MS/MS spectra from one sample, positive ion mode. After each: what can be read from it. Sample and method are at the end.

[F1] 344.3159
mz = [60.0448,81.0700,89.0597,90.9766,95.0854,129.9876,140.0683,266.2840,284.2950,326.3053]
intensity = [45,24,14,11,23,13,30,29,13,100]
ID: Probably Cer 20:0;O2, C20H41NO3, as [M+H]+. Observed at 418 s.
Peaks: m/z 60.0448 C2H6NO+; m/z 81.0700 C6H9+; m/z 95.0854 C7H11+; m/z 266.2840 C18H36N+ loss of C2H6O3; m/z 284.2950 C18H38NO+ loss of C2H4O2; m/z 326.3053 C20H40NO2+ loss of H2O

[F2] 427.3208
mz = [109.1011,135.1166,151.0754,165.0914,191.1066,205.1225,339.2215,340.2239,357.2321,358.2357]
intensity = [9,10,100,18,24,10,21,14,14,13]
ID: Tentative composition C28H43O3+. Class: Prenol lipids. Observed at 409 s.
Chance of each structure for C28H42O3 [M+H]+: 13'-Hydroxy-gamma-tocotrienol, CC(=CCCC(C)=CCCC(C)=CCCC1(C)CCc2cc(O)c(C)c(C)c2O1)CO, p=0.30; none of these, p=0.70
Peaks: m/z 109.1011 C8H13+; m/z 135.1166 C10H15+; m/z 151.0754 C9H11O2+; m/z 165.0914 C10H13O2+; m/z 191.1066 C12H15O2+; m/z 205.1225 C13H17O2+

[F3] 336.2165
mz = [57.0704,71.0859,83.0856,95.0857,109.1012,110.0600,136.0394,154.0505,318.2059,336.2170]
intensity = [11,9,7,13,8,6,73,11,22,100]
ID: Tentatively 5-(dodecanoylamino)-2-hydroxybenzoic acid, CCCCCCCCCCCC(=O)Nc1ccc(O)c(C(=O)O)c1 or a related isomer (C19H29NO4, [M+H]+). Observed at 399 s.
Chance of each structure for C19H29NO4 [M+H]+: 5-(dodecanoylamino)-2-hydroxybenzoic acid, CCCCCCCCCCCC(=O)Nc1ccc(O)c(C(=O)O)c1, p=0.63; none of these, p=0.37
Peaks: m/z 57.0704 C4H9+; m/z 71.0859 C5H11+; m/z 83.0856 C6H11+; m/z 95.0857 C7H11+; m/z 109.1012 C8H13+; m/z 110.0600 C6H8NO+; m/z 136.0394 C7H6NO2+; m/z 154.0505 C7H8NO3+ loss of C12H22O; m/z 318.2059 C19H28NO3+ loss of H2O; m/z 336.2170 precursor

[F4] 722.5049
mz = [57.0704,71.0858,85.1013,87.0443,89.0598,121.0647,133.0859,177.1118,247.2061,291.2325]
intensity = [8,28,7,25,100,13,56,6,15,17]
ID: Tentatively CCCCCCCCCc1ccc(OCCOCCOCCOCCOCCOCCOCCOCCOCCOCCOCCO)cc1 or a related isomer (C37H68O12, [M+NH4]+). Observed at 403 s.
Chance of each structure for C37H68O12 [M+NH4]+: CCCCCCCCCc1ccc(OCCOCCOCCOCCOCCOCCOCCOCCOCCOCCOCCO)cc1, p=0.37; CCCCCCC(C)(C)c1ccc(OCCOCCOCCOCCOCCOCCOCCOCCOCCOCCOCCO)cc1, p=0.11; CCC(C)CCC(CC)c1ccc(OCCOCCOCCOCCOCCOCCOCCOCCOCCOCCOCCO)cc1, p=0.06; none of these, p=0.46
Peaks: m/z 57.0704 C4H9+; m/z 71.0858 C5H11+; m/z 85.1013 C6H13+; m/z 87.0443 C4H7O2+; m/z 89.0598 C4H9O2+; m/z 121.0647 C8H9O+; m/z 133.0859 C6H13O3+; m/z 177.1118 C8H17O4+; m/z 247.2061 C17H27O+; m/z 291.2325 C19H31O2+

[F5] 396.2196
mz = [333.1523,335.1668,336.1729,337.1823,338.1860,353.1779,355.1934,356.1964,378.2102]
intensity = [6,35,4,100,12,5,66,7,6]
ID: Ranked ion formulas (unconfirmed): C21H34NO4S+ (score 0.90, explains 77%). Top candidate: [M+H]+ of C21H33NO4S. Under C21H34NO4S+: fragment formulas: 378.2102 C21H32NO3S+, 355.1934 C19H31O4S+, 353.1779 C19H29O4S+, 337.1823 C19H29O3S+, 335.1668 C19H27O3S+, 333.1523 C19H25O3S+. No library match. Observed at 411 s.

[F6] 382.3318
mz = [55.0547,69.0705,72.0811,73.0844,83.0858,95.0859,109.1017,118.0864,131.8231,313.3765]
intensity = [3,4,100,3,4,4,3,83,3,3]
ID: A weak lead: FA 18:1 amide of valine, C23H43NO3, [M+H]+. Observed at 404 s.
Peaks: m/z 72.0811 C4H10N+; m/z 118.0864 C5H12NO2+

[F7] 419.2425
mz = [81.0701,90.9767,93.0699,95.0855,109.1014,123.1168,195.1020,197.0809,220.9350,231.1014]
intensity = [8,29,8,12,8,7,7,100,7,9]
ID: Likely formula C24H34O6 ([M+H]+, ion C24H35O6+). Observed at 393 s.
Peaks: m/z 81.0701 C6H9+; m/z 93.0699 C7H9+; m/z 95.0855 C7H11+; m/z 109.1014 C8H13+; m/z 123.1168 C9H15+; m/z 195.1020 C11H15O3+; m/z 197.0809 C10H13O4+; m/z 231.1014 C14H15O3+ loss of C10H20O3

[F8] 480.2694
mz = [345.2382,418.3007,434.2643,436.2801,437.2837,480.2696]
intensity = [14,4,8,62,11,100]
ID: Precursor loses CO2 to 436.2801, CH2O2 to 434.2643. Ranked ion formulas (unconfirmed): C24H38N3O7+ (score 0.71, explains 69%). Top candidate: [M+H]+ of C24H37N3O7. Under C24H38N3O7+: fragments: 436.2801 C23H38N3O5+, 434.2643 C23H36N3O5+, 345.2382 C17H33N2O5+. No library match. Observed at 413 s.

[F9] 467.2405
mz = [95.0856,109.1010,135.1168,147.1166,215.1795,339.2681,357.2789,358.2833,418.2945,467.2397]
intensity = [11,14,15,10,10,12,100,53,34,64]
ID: By mass alone: 147.1166 C11H15+, 135.1168 C10H15+, 109.1010 C8H13+, 95.0856 C7H11+. No confident formula. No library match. Observed at 412 s.

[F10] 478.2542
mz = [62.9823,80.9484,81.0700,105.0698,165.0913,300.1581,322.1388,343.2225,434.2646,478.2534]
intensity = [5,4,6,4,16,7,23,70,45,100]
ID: Precursor loses CO2 to 434.2646. By mass alone: 105.0698 C8H9+, 81.0700 C6H9+. Ranked ion formulas (unconfirmed): C24H36N3O7+ (score 0.25, explains 90%). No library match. Observed at 392 s.

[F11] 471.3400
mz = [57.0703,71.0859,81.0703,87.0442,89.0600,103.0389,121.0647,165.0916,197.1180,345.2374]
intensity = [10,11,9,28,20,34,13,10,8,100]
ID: By mass alone: 165.0916 C10H13O2+, 103.0389 C4H7O3+, 89.0600 C4H9O2+, 87.0442 C4H7O2+, 81.0703 C6H9+, 71.0859 C5H11+, 57.0703 C4H9+. Commonly read as 89.0600 (polyethylene glycol unit), though other structures fit. No confident formula. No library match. Observed at 409 s.

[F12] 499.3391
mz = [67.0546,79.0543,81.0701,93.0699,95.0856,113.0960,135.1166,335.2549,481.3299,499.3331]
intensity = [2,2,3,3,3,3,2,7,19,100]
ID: Precursor loses H2O to 481.3299. By mass alone: 135.1166 C10H15+, 95.0856 C7H11+, 93.0699 C7H9+, 81.0701 C6H9+, 79.0543 C6H7+, 67.0546 C5H7+. No confident formula. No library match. Observed at 410 s.

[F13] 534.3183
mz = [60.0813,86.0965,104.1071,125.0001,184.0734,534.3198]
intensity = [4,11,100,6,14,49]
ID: Probably PC 18:2, C26H48NO8P, as [M+H]+. Observed at 405 s.
Peaks: m/z 60.0813 C3H10N+; m/z 86.0965 C5H12N+; m/z 104.1071 C5H14NO+; m/z 125.0001 C2H6O4P+; m/z 184.0734 C5H15NO4P+; m/z 534.3198 precursor

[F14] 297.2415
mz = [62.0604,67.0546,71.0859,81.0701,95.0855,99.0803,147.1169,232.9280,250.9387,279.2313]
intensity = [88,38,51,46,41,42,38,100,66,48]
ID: The ion is C18H33O3+. Observed at 397 s.
Peaks: m/z 67.0546 C5H7+; m/z 71.0859 C5H11+; m/z 81.0701 C6H9+; m/z 95.0855 C7H11+; m/z 99.0803 C6H11O+ loss of C12H22O2; m/z 147.1169 C11H15+ loss of C7H18O3; m/z 279.2313 C18H31O2+ loss of H2O

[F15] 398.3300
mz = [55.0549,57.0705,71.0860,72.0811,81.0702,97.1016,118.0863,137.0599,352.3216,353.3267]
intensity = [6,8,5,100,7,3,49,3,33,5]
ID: By mass alone: 118.0863 C5H12NO2+, 81.0702 C6H9+, 72.0811 C4H10N+, 71.0860 C5H11+, 57.0705 C4H9+, 55.0549 C4H7+. No confident formula. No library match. Observed at 413 s.

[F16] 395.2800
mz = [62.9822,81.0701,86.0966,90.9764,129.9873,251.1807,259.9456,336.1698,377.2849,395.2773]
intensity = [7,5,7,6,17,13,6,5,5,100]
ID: By mass alone: 86.0966 C5H12N+, 81.0701 C6H9+. Commonly read as 86.0966 (leucine or isoleucine immonium), though other structures fit. No confident formula. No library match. Observed at 393 s.

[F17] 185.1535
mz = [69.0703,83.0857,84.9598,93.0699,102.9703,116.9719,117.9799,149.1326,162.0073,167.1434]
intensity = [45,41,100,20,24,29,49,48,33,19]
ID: The ion is C11H21O2+. Much of the strong signal is not assigned to this ion. Observed at 412 s.

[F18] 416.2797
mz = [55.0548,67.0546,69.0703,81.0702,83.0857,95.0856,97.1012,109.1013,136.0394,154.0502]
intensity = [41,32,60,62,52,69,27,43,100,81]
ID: Likely formula C25H37NO4 ([M+H]+, ion C25H38NO4+). Observed at 390 s.
Peaks: m/z 55.0548 C4H7+; m/z 67.0546 C5H7+; m/z 69.0703 C5H9+; m/z 81.0702 C6H9+; m/z 83.0857 C6H11+; m/z 95.0856 C7H11+; m/z 97.1012 C7H13+; m/z 109.1013 C8H13+; m/z 136.0394 C7H6NO2+; m/z 154.0502 C7H8NO3+

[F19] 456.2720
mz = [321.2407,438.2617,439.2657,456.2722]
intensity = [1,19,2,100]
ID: Tentative composition C25H39NNaO5+. Observed at 423 s.
Chance of each structure for C25H39NO5 [M+Na]+: 19-hydroxyl-19,20-dihydrophomacin C, CC1=CC2C=C(C)C(C)C3C(CC(C)C)NC(=O)C23C(=O)CC(O)C(O)CC(CO)C1, p=0.25; none of these, p=0.75
Peaks: m/z 438.2617 C25H37NNaO4+ loss of H2O; m/z 456.2722 precursor

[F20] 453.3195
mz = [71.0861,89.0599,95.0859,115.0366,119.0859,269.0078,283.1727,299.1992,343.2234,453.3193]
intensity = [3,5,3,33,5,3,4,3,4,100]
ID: By mass alone: 119.0859 C9H11+, 95.0859 C7H11+, 89.0599 C4H9O2+, 71.0861 C5H11+. Commonly read as 89.0599 (polyethylene glycol unit), though other structures fit. No confident formula. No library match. Observed at 388 s.

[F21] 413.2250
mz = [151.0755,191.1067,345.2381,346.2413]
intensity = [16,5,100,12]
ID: No confident formula. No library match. Observed at 409 s.

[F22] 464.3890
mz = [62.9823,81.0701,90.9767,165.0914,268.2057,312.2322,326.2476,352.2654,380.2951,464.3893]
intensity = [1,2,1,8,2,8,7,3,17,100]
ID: Tentative composition C32H50NO+. Observed at 415 s.
Peaks: m/z 81.0701 C6H9+; m/z 268.2057 C19H26N+ loss of C13H24O; m/z 312.2322 C21H30NO+ loss of C11H20; m/z 326.2476 C22H32NO+ loss of C10H18; m/z 352.2654 C24H34NO+ loss of C8H16; m/z 380.2951 C26H38NO+ loss of C6H12; m/z 464.3893 precursor

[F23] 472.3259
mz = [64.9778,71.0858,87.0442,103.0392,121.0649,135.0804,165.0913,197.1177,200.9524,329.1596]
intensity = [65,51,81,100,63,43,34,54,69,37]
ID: Tentatively CCCCCCCCCc1ccc(OCCOCCOCCOCCOCC(=O)O)cc1 or a related isomer (C25H42O7, [M+NH4]+). Observed at 407 s.
Chance of each structure for C25H42O7 [M+NH4]+: CCCCCCCCCc1ccc(OCCOCCOCCOCCOCC(=O)O)cc1, p=0.21; CCC(C)CCC(CC)c1ccc(OCCOCCOCCOCCOCC(=O)O)cc1, p=0.09; CCCCCCC(C)(C)c1ccc(OCCOCCOCCOCCOCC(=O)O)cc1 (in silico), p=0.05; none of these, p=0.65
Peaks: m/z 71.0858 C5H11+; m/z 87.0442 C4H7O2+; m/z 103.0392 C4H7O3+; m/z 121.0649 C8H9O+; m/z 135.0804 C9H11O+; m/z 165.0913 C10H13O2+; m/z 197.1177 C11H17O3+; m/z 329.1596 C16H25O7+ loss of C9H21N

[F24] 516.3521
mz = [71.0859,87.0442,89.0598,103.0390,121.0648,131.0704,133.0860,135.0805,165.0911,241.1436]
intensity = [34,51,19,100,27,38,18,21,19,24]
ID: Tentatively CCCCCCCCCc1ccc(OCCOCCOCCOCCOCCOCC(=O)O)cc1 or a related isomer (C27H46O8, [M+NH4]+). Observed at 406 s.
Chance of each structure for C27H46O8 [M+NH4]+: CCCCCCCCCc1ccc(OCCOCCOCCOCCOCCOCC(=O)O)cc1, p=0.42; CCC(C)CCC(CC)c1ccc(OCCOCCOCCOCCOCCOCC(=O)O)cc1, p=0.08; none of these, p=0.50
Peaks: m/z 71.0859 C5H11+; m/z 87.0442 C4H7O2+; m/z 103.0390 C4H7O3+; m/z 121.0648 C8H9O+; m/z 131.0704 C6H11O3+; m/z 135.0805 C9H11O+; m/z 165.0911 C10H13O2+; m/z 241.1436 C13H21O4+

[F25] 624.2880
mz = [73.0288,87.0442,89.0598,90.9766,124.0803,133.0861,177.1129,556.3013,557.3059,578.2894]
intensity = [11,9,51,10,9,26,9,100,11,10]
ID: By mass alone: 133.0861 C6H13O3+, 89.0598 C4H9O2+, 87.0442 C4H7O2+, 73.0288 C3H5O2+. Commonly read as 133.0861 (polyethylene glycol unit), 89.0598 (polyethylene glycol unit), though other structures fit. No confident formula. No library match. Observed at 407 s.

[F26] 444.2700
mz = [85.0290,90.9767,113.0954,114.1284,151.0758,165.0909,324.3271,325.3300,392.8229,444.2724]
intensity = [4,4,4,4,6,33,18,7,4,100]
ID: Likely formula C24H39NO5 ([M+Na]+, ion C24H39NNaO5+). Class: Benzene and substituted derivatives. This ion alone may not settle the call. Observed at 394 s.
Peaks: m/z 85.0290 C4H5O2+; m/z 113.0954 C7H13O+; m/z 114.1284 C7H16N+; m/z 151.0758 C9H11O2+; m/z 165.0909 C10H13O2+; m/z 444.2724 precursor

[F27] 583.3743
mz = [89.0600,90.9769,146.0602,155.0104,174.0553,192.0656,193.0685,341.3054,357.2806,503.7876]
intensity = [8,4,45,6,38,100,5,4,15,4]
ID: Likely formula C34H47NO6 ([M+NH4]+, ion C34H51N2O6+). Class: Steroids and steroid derivatives. Observed at 392 s.
Chance of each structure for C34H47NO6 [M+NH4]+: CC(CCC(=O)O)C1CCC2C3C(O)CC4CC(OC(=O)CC5C(=O)Nc6ccccc65)CCC4(C)C3CCC12C (in silico), p=0.13; CC(CCC(=O)O)C1CCC2C3CC(O)C4CC(OC(=O)CC5C(=O)Nc6ccccc65)CCC4(C)C3CCC12C (in silico), p=0.07; none of these, p=0.80
Peaks: m/z 146.0602 C9H8NO+; m/z 174.0553 C10H8NO2+; m/z 192.0656 C10H10NO3+; m/z 341.3054 C21H41O3+; m/z 357.2806 C24H37O2+

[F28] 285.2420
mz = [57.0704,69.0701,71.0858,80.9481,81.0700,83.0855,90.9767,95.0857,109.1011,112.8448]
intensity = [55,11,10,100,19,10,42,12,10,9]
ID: The ion is C17H33O3+. Observed at 402 s.

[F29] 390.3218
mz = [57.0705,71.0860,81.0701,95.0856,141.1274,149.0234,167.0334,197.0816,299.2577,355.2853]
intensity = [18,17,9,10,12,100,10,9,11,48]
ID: Likely formula C21H40O5 ([M+NH4]+, ion C21H44NO5+). Observed at 397 s.

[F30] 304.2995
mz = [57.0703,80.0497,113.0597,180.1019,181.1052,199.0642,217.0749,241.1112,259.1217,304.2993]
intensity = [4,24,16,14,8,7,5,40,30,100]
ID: Tentative composition C21H38N+. Observed at 411 s.

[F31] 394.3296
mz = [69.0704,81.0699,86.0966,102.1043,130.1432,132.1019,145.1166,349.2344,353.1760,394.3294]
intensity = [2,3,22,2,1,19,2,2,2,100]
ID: Probably FA 18:2 amide of leucine, C24H43NO3, as [M+H]+. Observed at 394 s.
Peaks: m/z 69.0704 C5H9+; m/z 81.0699 C6H9+; m/z 86.0966 C5H12N+; m/z 132.1019 C6H14NO2+; m/z 394.3294 precursor

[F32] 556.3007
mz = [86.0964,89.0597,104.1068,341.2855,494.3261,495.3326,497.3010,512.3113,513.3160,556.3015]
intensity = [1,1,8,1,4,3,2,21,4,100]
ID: Probably PC 18:2, C26H48NO8P, as [M+Na]+. This ion alone may not settle the call. Observed at 404 s.
Peaks: m/z 86.0964 C5H12N+; m/z 89.0597 C4H9O2+; m/z 104.1068 C5H14NO+; m/z 341.2855 C24H37O+; m/z 497.3010 C25H47NaO6P+ loss of CHNO2; m/z 512.3113 C25H48NNaO6P+ loss of CO2; m/z 556.3015 precursor

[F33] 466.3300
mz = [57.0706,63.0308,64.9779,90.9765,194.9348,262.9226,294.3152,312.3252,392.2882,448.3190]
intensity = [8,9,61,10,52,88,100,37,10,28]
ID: A weak lead: LPE O-18:1, C23H48NO6P, [M+H]+. Observed at 418 s.
Peaks: m/z 57.0706 C4H9+; m/z 294.3152 C20H40N+ loss of C3H9O6P; m/z 312.3252 C20H42NO+ loss of C3H7O5P; m/z 448.3190 C23H47NO5P+ loss of H2O

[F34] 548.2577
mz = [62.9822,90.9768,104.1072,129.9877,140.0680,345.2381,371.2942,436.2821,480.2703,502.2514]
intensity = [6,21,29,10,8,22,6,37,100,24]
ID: Precursor loses CH2O2 to 502.2514. By mass alone: 104.1072 C5H14NO+. Commonly read as 104.1072 (choline), though other structures fit. No confident formula. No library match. Observed at 414 s.

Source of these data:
Species: Homo sapiens
Mass spectrometer: Q Exactive
Preparation in this study: Stool (about 30 mg) extracted; C18 reversed-phase LC-MS/MS, positive mode, Q Exactive; 5 µL injection.
Sample: method: C18 reversed-phase, positive mode, Q Exactive; material: feces; clinical group: inflammatory bowel disease
Data set: SEED - Hyperbaric
